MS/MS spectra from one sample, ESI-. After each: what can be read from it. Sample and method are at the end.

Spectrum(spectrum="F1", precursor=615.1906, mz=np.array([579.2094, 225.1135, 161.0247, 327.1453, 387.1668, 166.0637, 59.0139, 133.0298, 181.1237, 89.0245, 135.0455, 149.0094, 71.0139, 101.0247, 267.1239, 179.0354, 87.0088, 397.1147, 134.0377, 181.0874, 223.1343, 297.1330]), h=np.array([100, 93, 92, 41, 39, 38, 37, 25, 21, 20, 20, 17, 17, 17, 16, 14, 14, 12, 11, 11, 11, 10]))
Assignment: By mass alone: 101.0247 C4H5O3-, 89.0245 C3H5O3-, 87.0088 C3H3O3-, 71.0139 C3H3O2-, 59.0139 C2H3O2-. Often a marker: 89.0245 (lactate); isomers are possible. No formula scored well. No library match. Energy setting: 27.5.

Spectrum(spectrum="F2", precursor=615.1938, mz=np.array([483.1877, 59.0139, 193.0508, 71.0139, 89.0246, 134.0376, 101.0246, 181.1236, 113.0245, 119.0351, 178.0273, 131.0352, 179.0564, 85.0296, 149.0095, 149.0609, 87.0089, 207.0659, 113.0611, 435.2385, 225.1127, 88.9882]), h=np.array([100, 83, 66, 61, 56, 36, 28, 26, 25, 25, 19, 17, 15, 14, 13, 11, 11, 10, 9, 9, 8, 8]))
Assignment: Tentative composition C27H35O16-. Confidence 0.82. Energy setting: 27.5.
Annotated peaks: m/z 483.1877 C23H31O11-; m/z 225.1127 C12H17O4-; m/z 207.0659 C11H11O4-; m/z 193.0508 C10H9O4-; m/z 181.1236 C11H17O2-; m/z 179.0564 C6H11O6-; m/z 178.0273 C9H6O4-•; m/z 149.0609 C9H9O2-; m/z 149.0095 C4H5O6-; m/z 134.0376 C8H6O2-•; m/z 131.0352 C5H7O4-; m/z 119.0351 C4H7O4-; m/z 113.0611 C6H9O2-; m/z 113.0245 C5H5O3-; m/z 101.0246 C4H5O3-; m/z 89.0246 C3H5O3-; m/z 88.9882 C2HO4-; m/z 87.0089 C3H3O3-; m/z 85.0296 C4H5O2-; m/z 71.0139 C3H3O2-; m/z 59.0139 C2H3O2-

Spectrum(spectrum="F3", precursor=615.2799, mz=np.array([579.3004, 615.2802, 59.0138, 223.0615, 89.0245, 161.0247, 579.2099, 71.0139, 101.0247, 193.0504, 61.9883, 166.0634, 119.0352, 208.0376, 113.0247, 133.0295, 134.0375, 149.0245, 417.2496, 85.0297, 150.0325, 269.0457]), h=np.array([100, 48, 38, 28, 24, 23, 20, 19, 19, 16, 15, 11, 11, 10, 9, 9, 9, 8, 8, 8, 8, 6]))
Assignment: Tentative composition C27H48ClO13-. Confidence 0.65. Energy setting: 27.5.
Annotated peaks: m/z 615.2802 C27H48ClO13- precursor; m/z 579.3004 C27H47O13-; m/z 417.2496 C21H37O8-; m/z 269.0457 C15H9O5-; m/z 223.0615 C11H11O5-; m/z 208.0376 C10H8O5-•; m/z 193.0504 C10H9O4-; m/z 166.0634 C9H10O3-•; m/z 161.0247 C9H5O3-; m/z 149.0245 C8H5O3-; m/z 133.0295 C8H5O2-; m/z 119.0352 C4H7O4-; m/z 113.0247 C5H5O3-; m/z 101.0247 C4H5O3-; m/z 89.0245 C3H5O3-; m/z 85.0297 C4H5O2-; m/z 71.0139 C3H3O2-; m/z 59.0138 C2H3O2-

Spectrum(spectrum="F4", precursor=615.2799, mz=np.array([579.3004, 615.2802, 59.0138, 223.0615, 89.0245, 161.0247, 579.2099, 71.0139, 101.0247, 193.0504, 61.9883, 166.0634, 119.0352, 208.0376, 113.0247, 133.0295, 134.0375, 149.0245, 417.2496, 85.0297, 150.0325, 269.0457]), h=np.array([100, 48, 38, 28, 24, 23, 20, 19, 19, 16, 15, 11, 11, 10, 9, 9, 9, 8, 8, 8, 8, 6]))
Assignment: Tentative composition C27H48ClO13-. Confidence 0.65. Energy setting: 27.5.
Annotated peaks: m/z 615.2802 C27H48ClO13- precursor; m/z 579.3004 C27H47O13-; m/z 417.2496 C21H37O8-; m/z 269.0457 C15H9O5-; m/z 223.0615 C11H11O5-; m/z 208.0376 C10H8O5-•; m/z 193.0504 C10H9O4-; m/z 166.0634 C9H10O3-•; m/z 161.0247 C9H5O3-; m/z 149.0245 C8H5O3-; m/z 133.0295 C8H5O2-; m/z 119.0352 C4H7O4-; m/z 113.0247 C5H5O3-; m/z 101.0247 C4H5O3-; m/z 89.0245 C3H5O3-; m/z 85.0297 C4H5O2-; m/z 71.0139 C3H3O2-; m/z 59.0138 C2H3O2-

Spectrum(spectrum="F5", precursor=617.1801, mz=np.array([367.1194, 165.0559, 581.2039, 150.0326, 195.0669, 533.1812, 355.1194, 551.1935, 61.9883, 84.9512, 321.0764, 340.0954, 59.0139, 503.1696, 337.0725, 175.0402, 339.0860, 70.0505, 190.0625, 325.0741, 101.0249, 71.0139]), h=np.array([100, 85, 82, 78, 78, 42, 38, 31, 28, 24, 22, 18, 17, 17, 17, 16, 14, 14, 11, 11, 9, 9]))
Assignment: Neutral losses: HCl to 581.2039. By mass alone: 101.0249 C4H5O3-, 71.0139 C3H3O2-, 59.0139 C2H3O2-. No formula scored well. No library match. Energy setting: 27.5.

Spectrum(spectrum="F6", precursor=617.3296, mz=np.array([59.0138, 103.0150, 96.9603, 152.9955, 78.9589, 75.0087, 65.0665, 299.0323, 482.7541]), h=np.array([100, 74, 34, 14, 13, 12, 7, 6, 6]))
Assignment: By mass alone: 75.0087 C2H3O3-, 59.0138 C2H3O2-. No formula scored well. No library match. Energy setting: 27.5.

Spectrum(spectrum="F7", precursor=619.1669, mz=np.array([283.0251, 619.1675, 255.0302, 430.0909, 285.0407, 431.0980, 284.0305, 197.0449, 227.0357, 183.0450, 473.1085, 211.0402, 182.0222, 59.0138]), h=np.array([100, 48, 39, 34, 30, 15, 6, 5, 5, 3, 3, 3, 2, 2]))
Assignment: Tentatively CC(=O)OC1C(Oc2c(-c3ccc(O)cc3)oc3cc(OC4OC(C)C(O)C(O)C4O)cc(O)c3c2=O)OC(C)C(O)C1O or a related isomer (C29H32O15, [M-H]-). Class: Flavonoids. Confidence 0.53. Energy setting: 27.5.
Chance of each structure for C29H32O15 [M-H]-: CC(=O)OC1C(Oc2c(-c3ccc(O)cc3)oc3cc(OC4OC(C)C(O)C(O)C4O)cc(O)c3c2=O)OC(C)C(O)C1O (8%); CC(=O)OC1C(O)C(C)OC(Oc2c(-c3ccc(O)cc3)oc3cc(OC4OC(C)C(O)C(O)C4O)cc(O)c3c2=O)C1O (5%); CC(=O)OC1C(C)OC(Oc2c(-c3ccc(O)cc3)oc3cc(OC4OC(C)C(O)C(O)C4O)cc(O)c3c2=O)C(O)C1O (4%); other (83%)
Annotated peaks: m/z 619.1675 C29H31O15- precursor; m/z 431.0980 C21H19O10-; m/z 430.0909 C21H18O10-•; m/z 285.0407 C15H9O6-; m/z 227.0357 C13H7O4-; m/z 197.0449 C9H9O5-

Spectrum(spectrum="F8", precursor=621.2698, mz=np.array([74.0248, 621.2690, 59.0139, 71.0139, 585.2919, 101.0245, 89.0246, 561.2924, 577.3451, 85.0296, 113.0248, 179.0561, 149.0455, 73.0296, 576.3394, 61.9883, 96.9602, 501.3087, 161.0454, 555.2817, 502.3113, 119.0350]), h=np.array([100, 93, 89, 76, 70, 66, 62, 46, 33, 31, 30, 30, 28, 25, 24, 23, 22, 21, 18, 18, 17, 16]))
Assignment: By mass alone: 113.0248 C5H5O3-, 101.0245 C4H5O3-, 89.0246 C3H5O3-, 85.0296 C4H5O2-, 74.0248 C2H4NO2-, 73.0296 C3H5O2-, 71.0139 C3H3O2-, 59.0139 C2H3O2-. Often a marker: 113.0248 (hexuronic acid or hexose fragment), 89.0246 (lactate), 74.0248 (glycinate); isomers are possible. No formula scored well. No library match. Energy setting: 27.5.

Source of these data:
Species named by the depositors: Clematis chinensis
MS platform: Q Exactive
Dataset: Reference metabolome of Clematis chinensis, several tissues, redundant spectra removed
